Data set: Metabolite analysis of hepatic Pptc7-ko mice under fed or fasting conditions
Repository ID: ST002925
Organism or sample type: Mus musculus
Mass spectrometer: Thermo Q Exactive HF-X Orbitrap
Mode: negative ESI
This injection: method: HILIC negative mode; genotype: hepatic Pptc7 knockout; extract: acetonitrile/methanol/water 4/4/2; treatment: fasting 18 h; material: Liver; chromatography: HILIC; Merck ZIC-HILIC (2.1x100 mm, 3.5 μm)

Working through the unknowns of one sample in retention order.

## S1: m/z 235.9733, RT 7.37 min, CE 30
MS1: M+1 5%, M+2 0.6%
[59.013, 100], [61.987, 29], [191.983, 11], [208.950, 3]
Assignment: Reads as salt cluster ion (C4H8NO6PK-). A better scan would help confirm this.

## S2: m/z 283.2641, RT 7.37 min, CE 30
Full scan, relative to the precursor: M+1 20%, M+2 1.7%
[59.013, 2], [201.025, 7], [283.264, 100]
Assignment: The ion is C18H35O2-.

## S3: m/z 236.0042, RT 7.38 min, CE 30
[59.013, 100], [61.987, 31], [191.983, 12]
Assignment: Ranked ion formulas (unconfirmed): C6H6NO9- (score 0.75, explains 69%); C7H10NO4S2- (score 0.24, explains 73%). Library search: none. The spectrum may be mixed.

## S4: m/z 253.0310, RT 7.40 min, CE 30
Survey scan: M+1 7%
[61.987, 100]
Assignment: Likely inorganic or metal-containing ion. A better scan would help confirm this.

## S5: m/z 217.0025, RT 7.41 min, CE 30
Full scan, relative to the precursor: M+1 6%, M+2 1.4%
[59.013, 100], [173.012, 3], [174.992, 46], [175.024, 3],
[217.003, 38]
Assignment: Neutral losses: C2H2O to 174.992. Ranked ion formulas (unconfirmed): C4H11O6P2- (score 0.50, explains 83%); C5H5N4O4S- (score 0.14, explains 89%). Top candidate: [M-H]- of C4H12O6P2. Under C4H11O6P2-: assigned ions: 174.992 C2H9O5P2-, 59.013 C2H3O2-. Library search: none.

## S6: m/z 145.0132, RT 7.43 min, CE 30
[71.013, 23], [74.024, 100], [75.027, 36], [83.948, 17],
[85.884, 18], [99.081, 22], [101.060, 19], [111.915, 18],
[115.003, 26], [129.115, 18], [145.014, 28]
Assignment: Tentative composition C5H5O5-. The spectrum may be mixed.

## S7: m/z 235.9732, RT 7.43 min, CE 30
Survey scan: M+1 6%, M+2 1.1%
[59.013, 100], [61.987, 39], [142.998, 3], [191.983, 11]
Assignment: Reads as salt cluster ion (C4H8NO6PK-).

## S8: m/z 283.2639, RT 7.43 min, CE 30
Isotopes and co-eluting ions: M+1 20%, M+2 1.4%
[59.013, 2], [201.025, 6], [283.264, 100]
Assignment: The ion is C18H35O2-.

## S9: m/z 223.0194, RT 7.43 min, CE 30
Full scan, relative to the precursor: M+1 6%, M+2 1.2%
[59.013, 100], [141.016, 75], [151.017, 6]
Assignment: Reads as salt cluster ion (C6H9O6Na2-).

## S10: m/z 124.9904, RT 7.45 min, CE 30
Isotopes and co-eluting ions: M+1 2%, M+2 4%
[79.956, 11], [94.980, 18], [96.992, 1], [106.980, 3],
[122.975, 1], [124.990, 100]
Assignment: Likely inorganic or metal-containing ion.

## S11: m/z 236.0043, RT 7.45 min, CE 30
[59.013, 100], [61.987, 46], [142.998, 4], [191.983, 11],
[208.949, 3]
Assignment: Ranked ion formulas (unconfirmed): C6H6NO9- (score 0.72, explains 74%); C7H10NO4S2- (score 0.27, explains 74%). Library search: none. The spectrum may be mixed.

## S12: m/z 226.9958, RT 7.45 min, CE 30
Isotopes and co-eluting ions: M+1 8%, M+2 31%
[57.033, 16] "C3H5O-", [61.987, 9], [71.013, 8] "C3H3O2-", [73.028, 5] "C3H5O2-",
[83.013, 8] "C4H3O2-", [85.028, 18] "C4H5O2-", [99.008, 100] "C4H3O3-", [111.008, 43] "C5H3O3-",
[112.987, 57] "C4HO4-", [129.018, 29] "C5H5O4- loss of CH3ClO3", [142.998, 8] "C5H3O5- loss of CH5ClO2", [173.008, 39] "C6H5O6- loss of H3ClO",
[209.118, 5], [226.996, 9] "C6H8ClO7- (precursor)"
Assignment: Ion C6H8ClO7-, likely [M-H]- of C6H9ClO7; structure open.
Structure candidates, most likely first: 8% O=C1OC(C(O)CO)C2(O)OC12O as [M+Cl]-; 7% 5-[(1S)-1,2-dihydroxyethyl]-4-hydroperoxyoxolane-2,3-dione, O=C1OC(C(O)CO)C(OO)C1=O as [M+Cl]-; 6% 5-[(1S)-1,2-dihydroxyethyl]-3,3-dihydroxyoxolane-2,4-dione, O=C1OC(C(O)CO)C(=O)C1(O)O as [M+Cl]-; 4% O=C(O)C(O)C(O)C(Cl)C(O)C(=O)O as [M-H]- (in silico); 75% other

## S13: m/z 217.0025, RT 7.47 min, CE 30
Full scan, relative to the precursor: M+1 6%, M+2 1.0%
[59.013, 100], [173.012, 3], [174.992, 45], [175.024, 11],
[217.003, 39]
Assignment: Neutral losses: C2H2O to 174.992. Ranked ion formulas (unconfirmed): C4H11O6P2- (score 0.35, explains 77%); C5H5N4O4S- (score 0.15, explains 83%). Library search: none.

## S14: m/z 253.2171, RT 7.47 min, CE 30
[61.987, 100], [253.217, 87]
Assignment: The ion is C16H29O2-. Much of the strong signal is not assigned to this ion. The spectrum may be mixed.

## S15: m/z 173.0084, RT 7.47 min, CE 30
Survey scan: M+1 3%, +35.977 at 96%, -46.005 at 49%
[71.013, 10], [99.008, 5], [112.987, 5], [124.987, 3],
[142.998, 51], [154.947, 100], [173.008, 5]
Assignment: The ion is C6H5O6-. Much of the strong signal is not assigned to this ion.

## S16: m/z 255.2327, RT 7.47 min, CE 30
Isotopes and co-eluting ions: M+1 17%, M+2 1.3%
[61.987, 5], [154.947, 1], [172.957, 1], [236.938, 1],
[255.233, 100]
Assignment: The ion is C16H31O2-.

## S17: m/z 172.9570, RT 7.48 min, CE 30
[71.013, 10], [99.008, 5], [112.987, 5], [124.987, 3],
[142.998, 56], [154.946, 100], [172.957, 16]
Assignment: Likely inorganic or metal-containing ion. The spectrum may be mixed.

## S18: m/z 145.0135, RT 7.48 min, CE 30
[58.048, 43], [71.013, 81] "C3H3O2- loss of C2H2O3", [101.060, 75], [115.003, 100] "C4H3O4- loss of CH2O",
[129.905, 51], [145.014, 72] "C5H5O5- (precursor)"
Assignment: Tentative composition C5H5O5-. The spectrum may be mixed.

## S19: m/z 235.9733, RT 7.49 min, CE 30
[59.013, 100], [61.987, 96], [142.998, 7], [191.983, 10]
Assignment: Reads as salt cluster ion (C4H8NO6PK-). The spectrum may be mixed.

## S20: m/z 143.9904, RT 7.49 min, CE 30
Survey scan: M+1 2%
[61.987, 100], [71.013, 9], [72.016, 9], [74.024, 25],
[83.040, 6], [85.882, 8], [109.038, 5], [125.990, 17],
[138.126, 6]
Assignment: Formula: undetermined. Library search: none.

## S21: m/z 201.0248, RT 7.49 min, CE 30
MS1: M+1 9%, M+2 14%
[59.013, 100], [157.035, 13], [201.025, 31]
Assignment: Neutral losses: CO2 to 157.035. Formula: undetermined. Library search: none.

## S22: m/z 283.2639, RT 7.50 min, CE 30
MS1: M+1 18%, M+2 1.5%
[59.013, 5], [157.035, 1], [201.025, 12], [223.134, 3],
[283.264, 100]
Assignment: The ion is C18H35O2-.

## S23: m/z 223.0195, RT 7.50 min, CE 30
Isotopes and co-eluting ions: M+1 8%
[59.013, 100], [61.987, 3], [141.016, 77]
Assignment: Reads as salt cluster ion (C6H9O6Na2-).

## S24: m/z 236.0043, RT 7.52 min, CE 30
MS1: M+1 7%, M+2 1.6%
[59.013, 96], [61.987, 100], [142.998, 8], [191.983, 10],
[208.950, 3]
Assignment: Ranked ion formulas (unconfirmed): C6H6NO9- (score 0.72, explains 78%); C7H10NO4S2- (score 0.27, explains 78%). Under C6H6NO9-: assigned ions: 142.998 C5H3O5-, 59.013 C2H3O2-. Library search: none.

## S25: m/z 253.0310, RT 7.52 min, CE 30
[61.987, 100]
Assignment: Likely inorganic or metal-containing ion. A better scan would help confirm this.

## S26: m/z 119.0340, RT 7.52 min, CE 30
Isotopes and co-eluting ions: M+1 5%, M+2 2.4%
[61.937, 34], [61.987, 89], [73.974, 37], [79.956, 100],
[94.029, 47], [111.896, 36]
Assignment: Tentative composition C4H7O4-. A better scan would help confirm this. Much of the strong signal is not assigned to this ion.

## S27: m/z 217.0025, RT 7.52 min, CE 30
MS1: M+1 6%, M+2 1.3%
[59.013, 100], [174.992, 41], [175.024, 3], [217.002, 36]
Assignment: Neutral losses: C2H2O to 174.992. Ranked ion formulas (unconfirmed): C4H11O6P2- (score 0.29, explains 81%); C5H5N4O4S- (score 0.11, explains 88%). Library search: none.

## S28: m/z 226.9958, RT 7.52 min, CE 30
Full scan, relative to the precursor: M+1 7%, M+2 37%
[57.033, 16] "C3H5O-", [61.987, 6], [71.013, 7] "C3H3O2-", [83.013, 7] "C4H3O2-",
[85.028, 15] "C4H5O2-", [99.008, 100] "C4H3O3-", [111.008, 41] "C5H3O3-", [112.987, 50] "C4HO4-",
[129.018, 25] "C5H5O4- loss of CH3ClO3", [142.998, 9] "C5H3O5- loss of CH5ClO2", [173.008, 37] "C6H5O6- loss of H3ClO", [191.019, 5] "C6H7O7- loss of HCl",
[209.118, 5], [226.996, 8] "C6H8ClO7- (precursor)"
Assignment: Ion C6H8ClO7-, likely [M-H]- of C6H9ClO7; structure open.
Structure candidates, most likely first: 8% O=C1OC(C(O)CO)C2(O)OC12O as [M+Cl]-; 7% 5-[(1S)-1,2-dihydroxyethyl]-4-hydroperoxyoxolane-2,3-dione, O=C1OC(C(O)CO)C(OO)C1=O as [M+Cl]-; 6% 5-[(1S)-1,2-dihydroxyethyl]-3,3-dihydroxyoxolane-2,4-dione, O=C1OC(C(O)CO)C(=O)C1(O)O as [M+Cl]-; 4% O=C(O)C(O)C(O)C(Cl)C(O)C(=O)O as [M-H]- (in silico); 75% other

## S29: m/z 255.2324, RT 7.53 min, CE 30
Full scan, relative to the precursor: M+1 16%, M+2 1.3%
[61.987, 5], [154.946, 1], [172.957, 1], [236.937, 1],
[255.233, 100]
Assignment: The ion is C16H31O2-.
